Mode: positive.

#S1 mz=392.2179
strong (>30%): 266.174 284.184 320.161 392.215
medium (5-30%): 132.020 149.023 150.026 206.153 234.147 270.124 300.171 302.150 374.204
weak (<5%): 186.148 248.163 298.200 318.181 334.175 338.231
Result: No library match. Formula candidates: C18H35NO6P+ (score 0.74, explains 74%). If right, neutral C18H34NO6P, [M+H]+. Assuming C18H35NO6P+: fragment formulas: 320.161 C14H27NO5P+, 302.150 C14H25NO4P+, 300.171 C15H27NO3P+, 266.174 C15H24NO3+, 206.153 C13H20NO+, 186.148 C10H20NO2+, 149.023 C8H5O3+. It comes off at 5.9 min.

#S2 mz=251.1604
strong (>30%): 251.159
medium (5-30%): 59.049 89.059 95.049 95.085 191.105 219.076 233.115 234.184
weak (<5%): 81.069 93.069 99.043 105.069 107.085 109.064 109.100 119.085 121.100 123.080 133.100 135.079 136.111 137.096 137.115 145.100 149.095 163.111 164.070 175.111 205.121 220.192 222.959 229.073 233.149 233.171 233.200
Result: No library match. Formula: undetermined. Neutral losses: H2O to 233.149. By mass alone: 109.100 C8H13+, 99.043 C5H7O2+, 95.085 C7H11+, 89.059 C4H9O2+, 81.069 C6H9+, 59.049 C3H7O+. Commonly read as 89.059 (polyethylene glycol unit), though other structures fit. It comes off at 5.5 min.

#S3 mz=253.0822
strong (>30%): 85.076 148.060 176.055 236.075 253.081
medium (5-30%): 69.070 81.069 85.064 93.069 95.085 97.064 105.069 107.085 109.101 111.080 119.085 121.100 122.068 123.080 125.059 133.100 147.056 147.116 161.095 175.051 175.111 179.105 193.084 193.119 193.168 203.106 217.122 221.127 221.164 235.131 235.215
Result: Tentative composition C11H18KO4+. This ion alone may not settle the call. It comes off at 5.8 min.

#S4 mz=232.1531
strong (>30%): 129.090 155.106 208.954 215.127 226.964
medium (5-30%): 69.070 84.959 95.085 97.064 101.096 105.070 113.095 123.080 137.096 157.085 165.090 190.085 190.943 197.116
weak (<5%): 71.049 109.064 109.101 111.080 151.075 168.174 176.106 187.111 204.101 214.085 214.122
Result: Likely formula C11H18O4 ([M+NH4]+, ion C11H22NO4+). It comes off at 5.8 min.
Annotated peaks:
  215.127 C11H19O4+
  197.116 C11H17O3+
  165.090 C10H13O2+
  157.085 C8H13O3+
  155.106 C9H15O2+
  137.096 C9H13O+
  129.090 C7H13O2+
  123.080 C8H11O+
  113.095 C7H13O+
  109.101 C8H13+
  105.070 C8H9+
  101.096 C6H13O+
  97.064 C6H9O+
  95.085 C7H11+
  69.070 C5H9+

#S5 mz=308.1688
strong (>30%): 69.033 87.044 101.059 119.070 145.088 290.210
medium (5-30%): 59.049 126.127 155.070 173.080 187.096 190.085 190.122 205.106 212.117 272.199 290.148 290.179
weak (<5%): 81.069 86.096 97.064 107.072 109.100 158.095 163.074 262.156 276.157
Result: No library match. Formula: undetermined. By mass alone: 173.080 C8H13O4+, 126.127 C8H16N+, 119.070 C5H11O3+, 101.059 C5H9O2+, 87.044 C4H7O2+, 69.033 C4H5O+, 59.049 C3H7O+. It comes off at 5.8 min.

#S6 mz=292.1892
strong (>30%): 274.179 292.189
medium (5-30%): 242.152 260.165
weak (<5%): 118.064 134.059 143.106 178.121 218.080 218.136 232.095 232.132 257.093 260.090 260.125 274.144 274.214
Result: Likely formula C17H25NO3 ([M+H]+, ion C17H26NO3+). It comes off at 5.6 min.
Annotated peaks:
  292.189 C17H26NO3+ precursor
  274.179 C17H24NO2+
  242.152 C16H20NO+
  178.121 C11H16NO+
  118.064 C8H8N+

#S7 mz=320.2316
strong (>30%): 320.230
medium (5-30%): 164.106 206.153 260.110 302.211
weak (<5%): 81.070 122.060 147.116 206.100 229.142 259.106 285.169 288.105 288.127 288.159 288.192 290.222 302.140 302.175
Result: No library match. Formula: undetermined. By mass alone: 164.106 C10H14NO+, 147.116 C11H15+, 122.060 C7H8NO+, 81.070 C6H9+. It comes off at 5.9 min.

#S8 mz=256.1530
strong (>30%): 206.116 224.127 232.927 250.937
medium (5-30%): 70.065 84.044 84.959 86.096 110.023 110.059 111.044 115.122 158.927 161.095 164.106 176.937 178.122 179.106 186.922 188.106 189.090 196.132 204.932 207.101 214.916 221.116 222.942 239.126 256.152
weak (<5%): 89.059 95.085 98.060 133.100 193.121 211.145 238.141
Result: Likely formula C13H21NO4 ([M+H]+, ion C13H22NO4+). It comes off at 5.5 min.
Annotated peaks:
  256.152 C13H22NO4+ precursor
  239.126 C13H19O4+
  224.127 C12H18NO3+
  221.116 C13H17O3+
  207.101 C12H15O3+
  206.116 C12H16NO2+
  196.132 C11H18NO2+
  189.090 C12H13O2+
  188.106 C12H14NO+
  179.106 C11H15O2+
  178.122 C11H16NO+
  164.106 C10H14NO+
  161.095 C11H13O+
  111.044 C6H7O2+
  110.059 C6H8NO+
  110.023 C5H4NO2+
  98.060 C5H8NO+
  89.059 C4H9O2+
  86.096 C5H12N+
  84.044 C4H6NO+
  70.065 C4H8N+

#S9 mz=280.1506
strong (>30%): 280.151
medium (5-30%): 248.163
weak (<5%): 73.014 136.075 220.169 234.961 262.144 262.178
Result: Composition C13H23NNaO4+; not identified further. This ion alone may not settle the call. It comes off at 5.6 min.

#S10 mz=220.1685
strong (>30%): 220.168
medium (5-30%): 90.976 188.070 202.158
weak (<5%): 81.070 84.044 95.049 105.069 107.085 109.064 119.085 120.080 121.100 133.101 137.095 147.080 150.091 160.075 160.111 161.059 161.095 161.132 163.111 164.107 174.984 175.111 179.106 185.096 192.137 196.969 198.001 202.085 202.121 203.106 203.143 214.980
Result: Likely formula C14H21NO ([M+H]+, ion C14H22NO+). It comes off at 5.9 min.

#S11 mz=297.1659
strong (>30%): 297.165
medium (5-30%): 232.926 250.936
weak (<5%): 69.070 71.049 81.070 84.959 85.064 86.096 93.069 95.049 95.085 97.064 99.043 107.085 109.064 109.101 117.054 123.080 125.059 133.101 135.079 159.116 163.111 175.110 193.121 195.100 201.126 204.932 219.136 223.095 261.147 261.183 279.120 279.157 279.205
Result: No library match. Formula: undetermined. By mass alone: 159.116 C12H15+, 133.101 C10H13+, 117.054 C5H9O3+, 109.101 C8H13+, 107.085 C8H11+, 99.043 C5H7O2+, 97.064 C6H9O+, 95.085 C7H11+, 95.049 C6H7O+, 93.069 C7H9+, 86.096 C5H12N+, 85.064 C5H9O+, 81.070 C6H9+, 71.049 C4H7O+, 69.070 C5H9+. Commonly read as 86.096 (leucine or isoleucine immonium), though other structures fit. It comes off at 5.7 min.

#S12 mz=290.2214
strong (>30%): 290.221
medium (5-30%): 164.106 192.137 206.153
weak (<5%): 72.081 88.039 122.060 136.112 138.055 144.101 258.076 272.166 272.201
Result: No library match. Formula candidates: C17H28N3O+ (score 0.83, explains 61%). If right, neutral C17H27N3O, [M+H]+. Assuming C17H28N3O+: fragments: 206.153 C13H20NO+, 192.137 C12H18NO+, 164.106 C10H14NO+, 136.112 C9H14N+, 122.060 C7H8NO+, 72.081 C4H10N+. It comes off at 5.9 min.

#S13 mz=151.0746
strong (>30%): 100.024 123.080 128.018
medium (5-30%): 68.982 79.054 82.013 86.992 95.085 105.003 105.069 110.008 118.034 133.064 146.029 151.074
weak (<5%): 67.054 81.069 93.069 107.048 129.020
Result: Composition C9H11O2+; not identified further. May be an in-source fragment. Much of the strong signal is not assigned to this ion. It comes off at 5.7 min.

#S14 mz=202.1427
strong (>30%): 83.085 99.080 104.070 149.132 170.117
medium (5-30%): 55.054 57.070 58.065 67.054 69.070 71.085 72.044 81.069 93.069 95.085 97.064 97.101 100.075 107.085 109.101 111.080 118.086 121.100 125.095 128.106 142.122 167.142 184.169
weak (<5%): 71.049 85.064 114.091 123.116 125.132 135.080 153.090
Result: Likely formula C10H19NO3 ([M+H]+, ion C10H20NO3+). It comes off at 5.6 min.
Annotated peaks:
  170.117 C9H16NO2+
  142.122 C8H16NO+
  135.080 C9H11O+
  128.106 C7H14NO+
  125.132 C9H17+
  125.095 C8H13O+
  121.100 C9H13+
  118.086 C5H12NO2+
  114.091 C6H12NO+
  111.080 C7H11O+
  109.101 C8H13+
  107.085 C8H11+
  104.070 C4H10NO2+
  100.075 C5H10NO+
  99.080 C6H11O+
  97.101 C7H13+
  97.064 C6H9O+
  95.085 C7H11+
  93.069 C7H9+
  85.064 C5H9O+
  83.085 C6H11+
  81.069 C6H9+
  72.044 C3H6NO+
  71.085 C5H11+
  71.049 C4H7O+
  69.070 C5H9+
  67.054 C5H7+
  58.065 C3H8N+
  57.070 C4H9+
  55.054 C4H7+

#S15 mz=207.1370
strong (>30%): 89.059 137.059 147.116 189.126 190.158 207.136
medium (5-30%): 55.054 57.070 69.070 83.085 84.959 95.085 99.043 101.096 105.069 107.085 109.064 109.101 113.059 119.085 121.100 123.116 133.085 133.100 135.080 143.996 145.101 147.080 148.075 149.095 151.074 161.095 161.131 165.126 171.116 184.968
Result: Likely formula C13H18O2 ([M+H]+, ion C13H19O2+). It comes off at 5.5 min.
Annotated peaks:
  207.136 C13H19O2+ precursor
  189.126 C13H17O+
  171.116 C13H15+
  165.126 C11H17O+
  161.131 C12H17+
  161.095 C11H13O+
  151.074 C9H11O2+
  149.095 C10H13O+
  147.116 C11H15+
  147.080 C10H11O+
  145.101 C11H13+
  137.059 C8H9O2+
  135.080 C9H11O+
  133.100 C10H13+
  123.116 C9H15+
  121.100 C9H13+
  119.085 C9H11+
  113.059 C6H9O2+
  109.101 C8H13+
  109.064 C7H9O+
  107.085 C8H11+
  105.069 C8H9+
  101.096 C6H13O+
  99.043 C5H7O2+
  95.085 C7H11+
  83.085 C6H11+
  69.070 C5H9+
  57.070 C4H9+
  55.054 C4H7+

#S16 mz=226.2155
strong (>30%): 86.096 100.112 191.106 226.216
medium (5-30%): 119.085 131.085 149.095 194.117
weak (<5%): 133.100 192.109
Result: Tentative composition C14H28NO+. The call may need more than this one scan. It comes off at 5.9 min.

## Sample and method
Source given for the study: environmental samples
Extract: PPL solid-phase extraction
Material: algae extract
Method: laboratory 30
Data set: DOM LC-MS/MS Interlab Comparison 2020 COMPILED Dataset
